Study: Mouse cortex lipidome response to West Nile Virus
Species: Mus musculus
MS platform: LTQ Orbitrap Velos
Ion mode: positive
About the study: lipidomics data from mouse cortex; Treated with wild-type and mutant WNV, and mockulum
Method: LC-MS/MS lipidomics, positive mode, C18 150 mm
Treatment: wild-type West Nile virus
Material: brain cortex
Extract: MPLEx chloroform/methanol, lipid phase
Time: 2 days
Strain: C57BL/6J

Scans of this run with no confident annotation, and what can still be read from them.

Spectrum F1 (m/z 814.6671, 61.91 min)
184.0497=17%
607.6450=6%
629.6581=15% "C44H85O+"
652.7434=5%
673.6421=70%
691.7308=6%
716.5969=23% "C41H83NO6P+ loss of C6H10O"
727.6125=7%
755.6749=9%
771.5529=100%
796.8665=8%
Result: Ion formula probably C47H93NO7P+. This scan alone may not settle the call.

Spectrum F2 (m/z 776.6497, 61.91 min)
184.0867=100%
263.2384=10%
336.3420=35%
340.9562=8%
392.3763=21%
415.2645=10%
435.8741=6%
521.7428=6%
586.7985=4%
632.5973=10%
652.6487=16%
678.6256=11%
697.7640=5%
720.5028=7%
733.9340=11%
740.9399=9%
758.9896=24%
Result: Ion formula probably C44H91NO7P+. This scan alone may not settle the call.

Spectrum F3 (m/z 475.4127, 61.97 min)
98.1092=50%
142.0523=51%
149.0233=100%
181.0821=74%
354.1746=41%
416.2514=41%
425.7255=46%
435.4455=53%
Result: Ion formula probably C31H55O3+.

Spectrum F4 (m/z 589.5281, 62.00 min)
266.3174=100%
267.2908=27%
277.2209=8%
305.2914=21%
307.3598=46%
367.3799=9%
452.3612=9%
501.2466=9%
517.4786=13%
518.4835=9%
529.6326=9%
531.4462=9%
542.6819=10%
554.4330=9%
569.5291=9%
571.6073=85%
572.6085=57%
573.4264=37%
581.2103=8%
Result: Ion formula probably C37H69N2O3+. This ion alone may not settle the call.

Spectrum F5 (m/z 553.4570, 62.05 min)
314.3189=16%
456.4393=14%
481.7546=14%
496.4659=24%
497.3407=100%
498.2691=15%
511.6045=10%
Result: Ion formula probably C35H62NaO3+. This ion alone may not settle the call.

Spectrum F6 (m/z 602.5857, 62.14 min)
250.2525=12% "C17H32N+"
262.2527=100% "C18H32N+"
264.2682=5% "C18H34N+"
280.2630=16% "C18H34NO+"
Result: Tentatively the lipid Cer 40:2;O2 (C40H77NO3, [M+H-H2O]+).

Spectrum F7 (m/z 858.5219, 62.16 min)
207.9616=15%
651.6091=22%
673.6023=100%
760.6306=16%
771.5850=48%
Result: Composition C46H78NNaO10P+; not identified further. This scan alone may not settle the call. Some main peaks are unassigned, so the spectrum may be mixed.

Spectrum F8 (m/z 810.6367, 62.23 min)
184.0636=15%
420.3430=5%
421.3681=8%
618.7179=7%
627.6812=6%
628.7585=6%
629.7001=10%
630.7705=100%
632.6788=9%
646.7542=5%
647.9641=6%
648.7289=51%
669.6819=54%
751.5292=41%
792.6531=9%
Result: Ion formula probably C47H89NO7P+. This scan alone may not settle the call.

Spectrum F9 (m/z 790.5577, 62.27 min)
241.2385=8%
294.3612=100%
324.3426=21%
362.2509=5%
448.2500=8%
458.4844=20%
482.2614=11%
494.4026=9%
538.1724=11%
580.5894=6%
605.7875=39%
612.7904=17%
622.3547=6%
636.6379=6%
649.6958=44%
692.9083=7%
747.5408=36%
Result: Composition C42H81NO10P+; not identified further. This scan alone may not settle the call.

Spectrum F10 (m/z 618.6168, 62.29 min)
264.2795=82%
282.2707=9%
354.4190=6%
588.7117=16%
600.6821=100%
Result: Composition C41H80NO2+; not identified further. This scan alone may not settle the call. Some main peaks are unassigned, so the spectrum may be mixed.

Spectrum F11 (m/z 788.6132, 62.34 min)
184.0148=100% "C7H7NO3P+"
293.2036=7%
341.2914=6%
368.3961=6%
440.2736=4%
474.3667=4%
478.3450=5%
503.1356=9%
505.3170=5%
651.7418=7%
690.6669=17%
704.8330=5%
728.6542=4%
Result: Probably PC 36:1, C44H86NO8P, as [M+H]+.

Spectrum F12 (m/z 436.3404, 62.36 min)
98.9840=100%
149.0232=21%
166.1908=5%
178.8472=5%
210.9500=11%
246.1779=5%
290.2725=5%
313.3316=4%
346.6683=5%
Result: Ion formula probably C26H46NO4+. Some main peaks are unassigned, so the spectrum may be mixed.

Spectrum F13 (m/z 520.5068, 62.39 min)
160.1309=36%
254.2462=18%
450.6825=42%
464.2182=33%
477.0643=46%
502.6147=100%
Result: Ion formula probably C34H66NO2+.

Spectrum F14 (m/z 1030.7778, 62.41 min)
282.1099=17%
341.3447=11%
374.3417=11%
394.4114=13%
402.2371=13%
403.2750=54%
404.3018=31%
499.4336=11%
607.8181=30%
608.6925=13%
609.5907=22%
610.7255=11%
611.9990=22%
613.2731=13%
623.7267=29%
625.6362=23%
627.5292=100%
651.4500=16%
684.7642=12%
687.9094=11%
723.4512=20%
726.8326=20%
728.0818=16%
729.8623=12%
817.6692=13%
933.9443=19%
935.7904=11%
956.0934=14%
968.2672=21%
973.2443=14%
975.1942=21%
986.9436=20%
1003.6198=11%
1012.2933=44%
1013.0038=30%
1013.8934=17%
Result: Ion formula probably C61H109NO9P+. This scan alone may not settle the call.

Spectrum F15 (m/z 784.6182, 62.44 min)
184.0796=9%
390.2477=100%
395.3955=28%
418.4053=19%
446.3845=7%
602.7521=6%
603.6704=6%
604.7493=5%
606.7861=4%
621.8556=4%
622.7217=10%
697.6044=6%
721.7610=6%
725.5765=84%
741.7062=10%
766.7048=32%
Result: Ion formula probably C45H87NO7P+.

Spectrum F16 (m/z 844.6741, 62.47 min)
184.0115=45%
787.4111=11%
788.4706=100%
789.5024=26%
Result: Ion formula probably C48H95NO8P+. This scan alone may not settle the call.
